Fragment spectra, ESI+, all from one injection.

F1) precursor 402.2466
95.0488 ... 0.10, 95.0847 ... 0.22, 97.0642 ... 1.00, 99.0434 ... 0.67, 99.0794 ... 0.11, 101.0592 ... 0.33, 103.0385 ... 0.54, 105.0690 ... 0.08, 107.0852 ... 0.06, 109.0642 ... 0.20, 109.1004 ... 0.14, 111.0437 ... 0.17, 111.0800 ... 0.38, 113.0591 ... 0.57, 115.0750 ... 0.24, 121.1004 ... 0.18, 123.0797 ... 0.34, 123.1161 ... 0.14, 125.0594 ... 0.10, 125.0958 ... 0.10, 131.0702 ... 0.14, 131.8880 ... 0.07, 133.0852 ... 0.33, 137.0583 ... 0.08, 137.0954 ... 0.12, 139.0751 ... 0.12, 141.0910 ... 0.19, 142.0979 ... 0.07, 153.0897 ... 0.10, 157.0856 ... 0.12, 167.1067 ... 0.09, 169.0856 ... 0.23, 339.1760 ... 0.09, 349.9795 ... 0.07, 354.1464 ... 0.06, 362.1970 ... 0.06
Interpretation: Low-mass fragments fit 167.1067 C10H15O2+, 157.0856 C8H13O3+, 141.0910 C8H13O2+, 131.0702 C6H11O3+, 125.0958 C8H13O+, 125.0594 C7H9O2+, 123.1161 C9H15+, 121.1004 C9H13+, 115.0750 C6H11O2+, 111.0800 C7H11O+, 111.0437 C6H7O2+, 109.1004 C8H13+, 107.0852 C8H11+, 105.0690 C8H9+, 103.0385 C4H7O3+, 101.0592 C5H9O2+, 95.0847 C7H11+, 95.0488 C6H7O+. Observed at 192 s.

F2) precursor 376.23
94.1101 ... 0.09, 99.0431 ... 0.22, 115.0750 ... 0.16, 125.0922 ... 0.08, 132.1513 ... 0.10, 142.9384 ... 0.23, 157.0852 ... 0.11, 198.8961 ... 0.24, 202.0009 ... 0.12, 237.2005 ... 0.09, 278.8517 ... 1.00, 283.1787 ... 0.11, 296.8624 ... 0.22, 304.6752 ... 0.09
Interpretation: Low-mass fragments fit 157.0852 C8H13O3+, 115.0750 C6H11O2+. Observed at 158 s.

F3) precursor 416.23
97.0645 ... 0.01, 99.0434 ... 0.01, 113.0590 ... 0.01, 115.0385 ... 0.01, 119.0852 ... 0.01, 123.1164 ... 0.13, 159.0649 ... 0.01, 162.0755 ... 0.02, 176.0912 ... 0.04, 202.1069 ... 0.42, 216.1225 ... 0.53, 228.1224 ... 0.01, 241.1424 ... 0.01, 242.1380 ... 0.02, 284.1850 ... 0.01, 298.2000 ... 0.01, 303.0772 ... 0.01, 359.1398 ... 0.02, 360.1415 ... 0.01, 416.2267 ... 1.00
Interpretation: Low-mass fragments fit 123.1164 C9H15+. Observed at 175 s.

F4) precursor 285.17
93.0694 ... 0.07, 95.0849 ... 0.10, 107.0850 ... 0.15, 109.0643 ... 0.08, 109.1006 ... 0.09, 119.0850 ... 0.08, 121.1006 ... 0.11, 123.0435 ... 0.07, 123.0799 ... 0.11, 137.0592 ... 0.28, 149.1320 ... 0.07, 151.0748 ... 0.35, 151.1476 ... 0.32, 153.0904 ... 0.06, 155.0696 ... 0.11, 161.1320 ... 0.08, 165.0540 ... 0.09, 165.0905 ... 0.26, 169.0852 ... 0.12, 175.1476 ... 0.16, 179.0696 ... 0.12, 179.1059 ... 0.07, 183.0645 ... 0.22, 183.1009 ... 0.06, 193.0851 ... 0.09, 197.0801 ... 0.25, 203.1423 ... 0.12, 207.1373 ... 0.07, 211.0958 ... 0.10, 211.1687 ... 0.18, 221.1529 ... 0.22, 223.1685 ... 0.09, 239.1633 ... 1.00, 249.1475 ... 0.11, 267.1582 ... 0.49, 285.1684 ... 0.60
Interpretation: Low-mass fragments fit 161.1320 C12H17+, 155.0696 C8H11O3+, 151.1476 C11H19+, 149.1320 C11H17+, 121.1006 C9H13+, 119.0850 C9H11+, 109.1006 C8H13+, 109.0643 C7H9O+, 107.0850 C8H11+, 95.0849 C7H11+, 93.0694 C7H9+. Observed at 169 s.

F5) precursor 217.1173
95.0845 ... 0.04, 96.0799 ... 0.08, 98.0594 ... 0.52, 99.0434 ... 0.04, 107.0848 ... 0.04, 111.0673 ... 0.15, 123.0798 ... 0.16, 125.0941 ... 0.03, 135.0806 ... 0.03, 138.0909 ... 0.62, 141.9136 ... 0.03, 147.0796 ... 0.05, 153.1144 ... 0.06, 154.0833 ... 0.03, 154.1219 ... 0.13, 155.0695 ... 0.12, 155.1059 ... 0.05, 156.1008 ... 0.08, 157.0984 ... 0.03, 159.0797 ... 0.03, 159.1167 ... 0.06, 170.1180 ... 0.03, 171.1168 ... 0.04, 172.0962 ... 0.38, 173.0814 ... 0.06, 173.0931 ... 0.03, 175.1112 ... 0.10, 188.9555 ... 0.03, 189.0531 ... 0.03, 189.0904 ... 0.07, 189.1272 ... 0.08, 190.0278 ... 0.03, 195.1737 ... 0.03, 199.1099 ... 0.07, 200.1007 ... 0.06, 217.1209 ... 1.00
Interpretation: Low-mass fragments fit 172.0962 C8H14NO3+, 138.0909 C8H12NO+, 107.0848 C8H11+, 96.0799 C6H10N+, 95.0845 C7H11+. Observed at 194 s.

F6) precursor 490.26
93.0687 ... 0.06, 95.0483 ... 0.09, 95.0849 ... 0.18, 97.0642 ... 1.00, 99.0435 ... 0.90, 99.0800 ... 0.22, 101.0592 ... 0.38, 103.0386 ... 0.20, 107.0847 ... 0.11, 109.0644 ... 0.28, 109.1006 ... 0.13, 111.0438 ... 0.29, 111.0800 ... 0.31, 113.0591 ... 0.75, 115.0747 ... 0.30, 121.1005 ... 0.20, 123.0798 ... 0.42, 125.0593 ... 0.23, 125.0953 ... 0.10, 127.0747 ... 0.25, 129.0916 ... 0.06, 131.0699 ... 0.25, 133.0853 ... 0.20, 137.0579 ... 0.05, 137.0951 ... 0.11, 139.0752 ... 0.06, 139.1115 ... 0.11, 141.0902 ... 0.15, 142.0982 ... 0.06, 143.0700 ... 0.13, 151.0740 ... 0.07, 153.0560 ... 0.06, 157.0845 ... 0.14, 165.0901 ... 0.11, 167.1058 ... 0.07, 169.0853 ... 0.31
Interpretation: Low-mass fragments fit 143.0700 C7H11O3+, 139.1115 C9H15O+, 139.0752 C8H11O2+, 133.0853 C6H13O3+, 131.0699 C6H11O3+, 125.0593 C7H9O2+, 121.1005 C9H13+, 111.0800 C7H11O+, 111.0438 C6H7O2+, 109.1006 C8H13+, 109.0644 C7H9O+, 107.0847 C8H11+, 103.0386 C4H7O3+, 101.0592 C5H9O2+, 99.0800 C6H11O+, 95.0849 C7H11+, 93.0687 C7H9+. Possible markers: 133.0853 (polyethylene glycol unit). Observed at 191 s.

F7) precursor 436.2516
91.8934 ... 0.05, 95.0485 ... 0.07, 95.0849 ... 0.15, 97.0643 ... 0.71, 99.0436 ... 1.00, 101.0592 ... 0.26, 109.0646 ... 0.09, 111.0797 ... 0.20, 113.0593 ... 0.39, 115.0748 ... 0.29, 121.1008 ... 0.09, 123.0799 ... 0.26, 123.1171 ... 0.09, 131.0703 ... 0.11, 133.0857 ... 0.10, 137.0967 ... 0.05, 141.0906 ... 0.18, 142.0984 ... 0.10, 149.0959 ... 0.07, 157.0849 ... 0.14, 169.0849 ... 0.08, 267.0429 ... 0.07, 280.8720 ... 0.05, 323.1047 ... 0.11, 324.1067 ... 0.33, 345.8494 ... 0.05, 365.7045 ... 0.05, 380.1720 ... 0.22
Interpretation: Low-mass fragments fit 149.0959 C10H13O+, 141.0906 C8H13O2+, 133.0857 C6H13O3+, 131.0703 C6H11O3+, 123.1171 C9H15+, 123.0799 C8H11O+, 121.1008 C9H13+, 113.0593 C6H9O2+, 109.0646 C7H9O+, 95.0849 C7H11+. Observed at 185 s.

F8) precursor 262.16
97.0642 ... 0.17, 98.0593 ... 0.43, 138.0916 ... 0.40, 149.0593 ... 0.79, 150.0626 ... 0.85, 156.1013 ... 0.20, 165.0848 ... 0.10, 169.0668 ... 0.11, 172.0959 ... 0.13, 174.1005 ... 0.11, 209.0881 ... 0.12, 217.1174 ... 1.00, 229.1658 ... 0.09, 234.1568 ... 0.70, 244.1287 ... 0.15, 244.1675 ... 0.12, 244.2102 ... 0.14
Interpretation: No annotation. Observed at 199 s.

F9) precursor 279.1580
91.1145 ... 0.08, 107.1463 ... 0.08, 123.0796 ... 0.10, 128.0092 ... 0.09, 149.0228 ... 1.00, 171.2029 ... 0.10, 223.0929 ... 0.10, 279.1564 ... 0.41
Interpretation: Unassigned. Observed at 140 s.

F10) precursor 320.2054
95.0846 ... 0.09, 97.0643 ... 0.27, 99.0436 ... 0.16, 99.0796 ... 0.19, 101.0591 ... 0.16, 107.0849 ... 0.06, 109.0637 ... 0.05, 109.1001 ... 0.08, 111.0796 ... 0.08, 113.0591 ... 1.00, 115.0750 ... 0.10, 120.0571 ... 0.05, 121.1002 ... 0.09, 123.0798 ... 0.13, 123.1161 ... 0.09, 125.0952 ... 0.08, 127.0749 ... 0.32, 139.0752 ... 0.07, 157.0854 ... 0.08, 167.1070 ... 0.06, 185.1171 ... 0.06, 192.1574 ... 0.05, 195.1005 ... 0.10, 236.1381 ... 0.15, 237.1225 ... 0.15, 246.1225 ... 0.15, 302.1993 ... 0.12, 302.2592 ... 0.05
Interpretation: Low-mass fragments fit 157.0854 C8H13O3+, 127.0749 C7H11O2+, 123.1161 C9H15+, 115.0750 C6H11O2+, 109.1001 C8H13+, 107.0849 C8H11+, 95.0846 C7H11+. Observed at 198 s.

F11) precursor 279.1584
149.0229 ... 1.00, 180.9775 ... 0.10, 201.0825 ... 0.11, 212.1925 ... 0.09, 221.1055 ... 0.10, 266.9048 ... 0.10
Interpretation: Not annotated. Observed at 15 s.

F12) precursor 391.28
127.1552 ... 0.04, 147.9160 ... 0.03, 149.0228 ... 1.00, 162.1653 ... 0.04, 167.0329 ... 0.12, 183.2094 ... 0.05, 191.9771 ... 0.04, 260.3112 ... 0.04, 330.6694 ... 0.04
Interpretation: Unassigned. Observed at 144 s.

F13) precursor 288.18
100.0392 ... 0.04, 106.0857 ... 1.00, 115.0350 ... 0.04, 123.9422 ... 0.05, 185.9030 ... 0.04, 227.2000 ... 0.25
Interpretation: Low-mass fragments fit 106.0857 C4H12NO2+. Observed at 57 s.

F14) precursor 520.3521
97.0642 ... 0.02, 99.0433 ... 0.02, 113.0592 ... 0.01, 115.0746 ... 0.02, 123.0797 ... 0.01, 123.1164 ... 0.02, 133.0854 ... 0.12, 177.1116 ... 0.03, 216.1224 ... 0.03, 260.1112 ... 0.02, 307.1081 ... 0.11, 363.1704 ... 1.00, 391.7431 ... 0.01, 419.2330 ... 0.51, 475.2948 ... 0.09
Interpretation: Low-mass fragments fit 133.0854 C6H13O3+. Observed at 178 s.

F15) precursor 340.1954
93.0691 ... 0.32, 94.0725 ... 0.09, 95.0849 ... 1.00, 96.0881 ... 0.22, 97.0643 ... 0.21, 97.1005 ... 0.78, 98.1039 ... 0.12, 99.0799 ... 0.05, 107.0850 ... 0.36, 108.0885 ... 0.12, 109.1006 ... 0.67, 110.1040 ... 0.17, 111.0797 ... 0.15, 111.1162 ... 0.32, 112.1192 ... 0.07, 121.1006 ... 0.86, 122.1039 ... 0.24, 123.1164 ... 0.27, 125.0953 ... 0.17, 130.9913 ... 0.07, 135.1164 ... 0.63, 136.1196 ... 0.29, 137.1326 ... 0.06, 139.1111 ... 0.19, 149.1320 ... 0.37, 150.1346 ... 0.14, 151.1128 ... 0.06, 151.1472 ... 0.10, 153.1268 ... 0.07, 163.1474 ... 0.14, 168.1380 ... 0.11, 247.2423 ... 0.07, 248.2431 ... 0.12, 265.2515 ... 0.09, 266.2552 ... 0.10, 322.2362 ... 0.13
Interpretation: Low-mass fragments fit 168.1380 C10H18NO+, 163.1474 C12H19+, 153.1268 C10H17O+, 149.1320 C11H17+, 139.1111 C9H15O+, 137.1326 C10H17+, 135.1164 C10H15+, 123.1164 C9H15+, 121.1006 C9H13+, 111.1162 C8H15+, 109.1006 C8H13+, 107.0850 C8H11+, 97.1005 C7H13+, 95.0849 C7H11+, 93.0691 C7H9+. Observed at 195 s.

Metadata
Species: Homo sapiens
MS platform: LTQ Orbitrap Velos
Preparation in this study: MPLEx chloroform/methanol extraction, lipid (organic) phase analysed by LC-MS/MS on LTQ Orbitrap Velos, HSS T3 column, positive mode.
Time: 0 h
Extract: MPLEx chloroform phase (lipids)
Method: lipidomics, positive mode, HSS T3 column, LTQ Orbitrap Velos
Treatment: icMERS-CoV infection
Material: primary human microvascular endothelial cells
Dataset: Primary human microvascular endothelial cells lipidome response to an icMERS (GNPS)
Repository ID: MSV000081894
